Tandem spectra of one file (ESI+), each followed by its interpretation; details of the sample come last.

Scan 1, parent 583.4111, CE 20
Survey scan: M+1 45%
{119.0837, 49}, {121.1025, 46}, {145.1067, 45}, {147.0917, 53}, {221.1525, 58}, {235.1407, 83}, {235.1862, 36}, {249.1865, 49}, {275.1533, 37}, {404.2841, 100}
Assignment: Best ion formula, uncertain: C40H55O3+. This scan alone may not settle the call. Much of the strong signal is not assigned to this ion. Elutes at 2.7 min.

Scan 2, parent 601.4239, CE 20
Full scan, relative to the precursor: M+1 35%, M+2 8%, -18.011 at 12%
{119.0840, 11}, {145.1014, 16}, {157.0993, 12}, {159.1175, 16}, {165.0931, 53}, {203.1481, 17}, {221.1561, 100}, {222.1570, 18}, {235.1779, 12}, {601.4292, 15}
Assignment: Composition C40H57O4+; not identified further. This scan alone may not settle the call. Much of the strong signal is not assigned to this ion. Elutes at 2.8 min.

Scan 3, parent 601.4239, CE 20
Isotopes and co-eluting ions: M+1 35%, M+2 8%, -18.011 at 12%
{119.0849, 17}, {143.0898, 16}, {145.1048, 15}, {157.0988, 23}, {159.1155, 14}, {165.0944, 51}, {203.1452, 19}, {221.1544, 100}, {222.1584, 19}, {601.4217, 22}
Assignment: Best ion formula, uncertain: C40H57O4+. Elutes at 2.8 min.

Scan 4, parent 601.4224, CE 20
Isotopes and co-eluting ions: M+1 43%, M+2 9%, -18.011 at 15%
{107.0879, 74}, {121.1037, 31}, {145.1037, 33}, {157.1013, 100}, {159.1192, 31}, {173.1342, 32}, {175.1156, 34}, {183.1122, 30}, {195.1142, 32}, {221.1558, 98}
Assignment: Composition C40H57O4+; not identified further. Much of the strong signal is not assigned to this ion. Elutes at 2.8 min.

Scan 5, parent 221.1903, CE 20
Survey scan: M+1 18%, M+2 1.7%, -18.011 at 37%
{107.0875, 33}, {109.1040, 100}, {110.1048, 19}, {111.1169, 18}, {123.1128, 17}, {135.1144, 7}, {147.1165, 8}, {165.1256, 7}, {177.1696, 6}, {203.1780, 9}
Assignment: Composition C15H25O+; not identified further. This ion alone may not settle the call. Much of the strong signal is not assigned to this ion. Elutes at 2.6 min.

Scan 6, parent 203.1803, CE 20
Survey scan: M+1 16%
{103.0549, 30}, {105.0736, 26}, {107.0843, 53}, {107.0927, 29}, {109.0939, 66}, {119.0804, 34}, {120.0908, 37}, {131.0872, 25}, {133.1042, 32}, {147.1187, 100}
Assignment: Composition C15H23+; not identified further. This scan alone may not settle the call. Much of the strong signal is not assigned to this ion. Elutes at 2.7 min.

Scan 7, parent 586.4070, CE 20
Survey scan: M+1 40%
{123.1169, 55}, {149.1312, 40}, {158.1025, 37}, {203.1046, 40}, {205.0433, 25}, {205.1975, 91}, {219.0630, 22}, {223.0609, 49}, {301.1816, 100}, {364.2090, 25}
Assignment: Low-mass fragments fit 123.1169 C9H15+. Elutes at 2.7 min.

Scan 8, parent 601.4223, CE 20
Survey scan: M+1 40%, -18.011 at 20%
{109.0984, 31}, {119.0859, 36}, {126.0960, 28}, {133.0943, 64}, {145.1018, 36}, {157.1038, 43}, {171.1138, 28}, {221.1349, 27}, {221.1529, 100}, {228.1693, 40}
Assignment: Composition C40H57O4+; not identified further. This scan alone may not settle the call. Much of the strong signal is not assigned to this ion. Elutes at 2.8 min.

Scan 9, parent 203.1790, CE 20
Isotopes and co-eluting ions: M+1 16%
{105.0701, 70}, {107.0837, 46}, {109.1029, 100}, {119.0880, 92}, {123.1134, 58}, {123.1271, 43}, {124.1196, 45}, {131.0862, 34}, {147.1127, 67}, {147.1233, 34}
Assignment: Composition C15H23+; not identified further. Much of the strong signal is not assigned to this ion. Elutes at 2.6 min.

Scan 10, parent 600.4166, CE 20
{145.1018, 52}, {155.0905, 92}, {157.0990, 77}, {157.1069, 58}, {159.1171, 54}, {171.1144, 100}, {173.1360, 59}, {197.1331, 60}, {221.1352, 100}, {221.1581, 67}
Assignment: Low-mass fragments fit 159.1171 C12H15+, 145.1018 C11H13+. Elutes at 2.7 min.

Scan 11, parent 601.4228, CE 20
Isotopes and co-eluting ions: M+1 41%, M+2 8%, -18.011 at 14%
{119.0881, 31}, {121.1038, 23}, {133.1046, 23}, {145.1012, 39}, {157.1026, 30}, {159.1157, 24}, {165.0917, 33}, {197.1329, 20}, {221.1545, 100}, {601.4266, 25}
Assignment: Composition C40H57O4+; not identified further. This scan alone may not settle the call. Elutes at 2.7 min.
Peak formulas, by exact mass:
145.1012: C11H13+
165.0917: C10H13O2+
197.1329: C15H17+
221.1545: C14H21O2+
601.4266: C40H57O4+ precursor

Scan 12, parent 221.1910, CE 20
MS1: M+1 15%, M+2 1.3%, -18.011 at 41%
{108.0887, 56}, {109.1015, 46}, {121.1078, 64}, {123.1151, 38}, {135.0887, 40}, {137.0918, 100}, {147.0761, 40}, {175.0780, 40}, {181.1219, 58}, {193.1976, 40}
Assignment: Best ion formula, uncertain: C15H25O+. This ion alone may not settle the call. Much of the strong signal is not assigned to this ion. Elutes at 2.7 min.

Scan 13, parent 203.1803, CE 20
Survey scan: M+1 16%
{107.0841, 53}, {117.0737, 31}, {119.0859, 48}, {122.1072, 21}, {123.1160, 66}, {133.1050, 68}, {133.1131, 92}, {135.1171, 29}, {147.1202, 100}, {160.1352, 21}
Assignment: Composition C15H23+; not identified further. This scan alone may not settle the call. Much of the strong signal is not assigned to this ion. Elutes at 2.7 min.

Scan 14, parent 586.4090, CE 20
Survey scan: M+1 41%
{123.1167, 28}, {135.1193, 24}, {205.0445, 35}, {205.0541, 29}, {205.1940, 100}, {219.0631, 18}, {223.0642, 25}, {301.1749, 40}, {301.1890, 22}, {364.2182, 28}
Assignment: Low-mass fragments fit 123.1167 C9H15+. Elutes at 2.6 min.

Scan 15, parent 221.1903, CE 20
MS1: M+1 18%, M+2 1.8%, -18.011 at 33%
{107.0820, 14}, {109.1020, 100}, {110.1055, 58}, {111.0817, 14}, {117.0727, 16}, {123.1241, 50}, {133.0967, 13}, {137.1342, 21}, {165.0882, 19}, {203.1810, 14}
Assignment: Composition C15H25O+; not identified further. Much of the strong signal is not assigned to this ion. Elutes at 2.7 min.

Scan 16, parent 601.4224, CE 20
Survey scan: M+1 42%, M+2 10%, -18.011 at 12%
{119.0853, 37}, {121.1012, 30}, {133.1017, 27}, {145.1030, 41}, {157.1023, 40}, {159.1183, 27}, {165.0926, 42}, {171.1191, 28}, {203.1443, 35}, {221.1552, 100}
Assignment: Best ion formula, uncertain: C40H57O4+. Elutes at 2.7 min.

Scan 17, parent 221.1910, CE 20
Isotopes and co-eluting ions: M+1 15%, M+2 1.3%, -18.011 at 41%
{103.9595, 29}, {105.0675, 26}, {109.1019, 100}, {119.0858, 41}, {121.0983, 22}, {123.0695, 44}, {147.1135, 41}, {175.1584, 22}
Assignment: Low-mass fragments fit 119.0858 C9H11+, 109.1019 C8H13+. Elutes at 2.7 min.

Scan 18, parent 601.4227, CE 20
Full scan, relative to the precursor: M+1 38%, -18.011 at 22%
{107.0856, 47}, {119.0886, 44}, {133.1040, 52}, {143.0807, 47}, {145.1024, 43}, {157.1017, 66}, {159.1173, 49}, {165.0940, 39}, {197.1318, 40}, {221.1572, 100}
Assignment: Composition C40H57O4+; not identified further. Much of the strong signal is not assigned to this ion. Elutes at 2.7 min.

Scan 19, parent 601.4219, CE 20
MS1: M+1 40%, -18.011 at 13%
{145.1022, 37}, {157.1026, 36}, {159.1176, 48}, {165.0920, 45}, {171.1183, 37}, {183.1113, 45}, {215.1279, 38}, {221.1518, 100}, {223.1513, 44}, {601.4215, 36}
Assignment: Composition C40H57O4+; not identified further. This scan alone may not settle the call. Elutes at 2.7 min.

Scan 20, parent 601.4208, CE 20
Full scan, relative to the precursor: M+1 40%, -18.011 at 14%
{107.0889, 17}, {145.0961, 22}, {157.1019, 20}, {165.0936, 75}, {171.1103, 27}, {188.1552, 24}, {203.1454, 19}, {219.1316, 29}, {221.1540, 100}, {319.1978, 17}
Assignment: Composition C40H57O4+; not identified further. This scan alone may not settle the call. Much of the strong signal is not assigned to this ion. Elutes at 2.8 min.

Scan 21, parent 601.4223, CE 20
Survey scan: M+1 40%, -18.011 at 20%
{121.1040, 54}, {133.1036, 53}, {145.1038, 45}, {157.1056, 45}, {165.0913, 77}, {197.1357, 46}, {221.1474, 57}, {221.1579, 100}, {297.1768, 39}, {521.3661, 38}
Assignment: Composition C40H57O4+; not identified further. This scan alone may not settle the call. Much of the strong signal is not assigned to this ion. Elutes at 2.8 min.

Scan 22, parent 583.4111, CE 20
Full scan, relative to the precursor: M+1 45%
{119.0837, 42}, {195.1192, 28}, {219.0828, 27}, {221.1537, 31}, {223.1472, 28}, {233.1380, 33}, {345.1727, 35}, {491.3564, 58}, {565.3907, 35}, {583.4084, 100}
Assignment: Not annotated. Elutes at 2.7 min.

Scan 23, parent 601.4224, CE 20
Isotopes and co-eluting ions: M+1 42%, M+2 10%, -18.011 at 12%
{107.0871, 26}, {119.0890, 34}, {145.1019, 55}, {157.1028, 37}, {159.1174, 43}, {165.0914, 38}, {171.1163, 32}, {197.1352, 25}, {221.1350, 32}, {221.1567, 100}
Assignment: Composition C40H57O4+; not identified further. Elutes at 2.7 min.

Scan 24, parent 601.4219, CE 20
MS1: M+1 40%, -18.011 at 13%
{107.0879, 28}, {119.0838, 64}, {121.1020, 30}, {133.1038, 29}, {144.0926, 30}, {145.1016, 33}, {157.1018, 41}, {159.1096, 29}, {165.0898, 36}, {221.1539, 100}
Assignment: Best ion formula, uncertain: C40H57O4+. Much of the strong signal is not assigned to this ion. Elutes at 2.7 min.

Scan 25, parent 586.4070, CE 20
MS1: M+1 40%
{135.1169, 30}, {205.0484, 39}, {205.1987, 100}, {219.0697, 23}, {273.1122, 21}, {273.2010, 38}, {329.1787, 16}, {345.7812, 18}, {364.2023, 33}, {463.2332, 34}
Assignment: Low-mass fragments fit 135.1169 C10H15+. Elutes at 2.7 min.

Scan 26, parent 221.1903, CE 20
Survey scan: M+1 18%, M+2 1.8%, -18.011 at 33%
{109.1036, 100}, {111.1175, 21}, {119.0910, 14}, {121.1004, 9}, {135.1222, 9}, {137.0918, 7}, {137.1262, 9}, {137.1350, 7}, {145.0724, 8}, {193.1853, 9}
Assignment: Best ion formula, uncertain: C15H25O+. Much of the strong signal is not assigned to this ion. Elutes at 2.7 min.

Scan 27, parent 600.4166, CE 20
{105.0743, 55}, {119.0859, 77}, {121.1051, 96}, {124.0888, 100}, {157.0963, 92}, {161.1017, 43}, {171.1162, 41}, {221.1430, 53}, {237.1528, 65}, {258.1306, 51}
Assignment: Low-mass fragments fit 171.1162 C13H15+, 119.0859 C9H11+. Elutes at 2.7 min.

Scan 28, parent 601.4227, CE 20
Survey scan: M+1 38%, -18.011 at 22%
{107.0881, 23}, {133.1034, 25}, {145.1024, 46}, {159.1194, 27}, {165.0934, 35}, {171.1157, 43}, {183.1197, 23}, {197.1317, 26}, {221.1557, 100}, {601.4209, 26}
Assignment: Composition C40H57O4+; not identified further. Elutes at 2.7 min.

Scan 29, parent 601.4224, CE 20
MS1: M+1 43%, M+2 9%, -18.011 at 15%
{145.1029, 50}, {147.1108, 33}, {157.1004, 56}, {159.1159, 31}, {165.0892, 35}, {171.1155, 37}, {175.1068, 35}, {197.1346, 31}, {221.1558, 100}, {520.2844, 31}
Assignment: Composition C40H57O4+; not identified further. This scan alone may not settle the call. Much of the strong signal is not assigned to this ion. Elutes at 2.8 min.

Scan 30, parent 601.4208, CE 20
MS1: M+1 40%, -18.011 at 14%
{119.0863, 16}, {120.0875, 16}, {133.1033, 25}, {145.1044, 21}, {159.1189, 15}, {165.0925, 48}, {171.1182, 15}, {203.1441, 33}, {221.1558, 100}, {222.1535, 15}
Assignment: Composition C40H57O4+; not identified further. This scan alone may not settle the call. Much of the strong signal is not assigned to this ion. Elutes at 2.8 min.

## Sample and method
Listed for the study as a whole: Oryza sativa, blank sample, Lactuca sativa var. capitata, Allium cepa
Acquired on: Waters Xevo G2 Q-Tof
Sample metadata: organism: Lindera praecox; tissue: leaf, stem
Project: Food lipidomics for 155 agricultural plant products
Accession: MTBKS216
